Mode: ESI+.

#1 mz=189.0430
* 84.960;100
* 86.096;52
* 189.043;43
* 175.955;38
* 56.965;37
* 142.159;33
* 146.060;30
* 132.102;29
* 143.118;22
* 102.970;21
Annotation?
Not annotated. Retention time: 0.8 min.

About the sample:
Organism: Homo sapiens
Acquired on: Q Exactive
Study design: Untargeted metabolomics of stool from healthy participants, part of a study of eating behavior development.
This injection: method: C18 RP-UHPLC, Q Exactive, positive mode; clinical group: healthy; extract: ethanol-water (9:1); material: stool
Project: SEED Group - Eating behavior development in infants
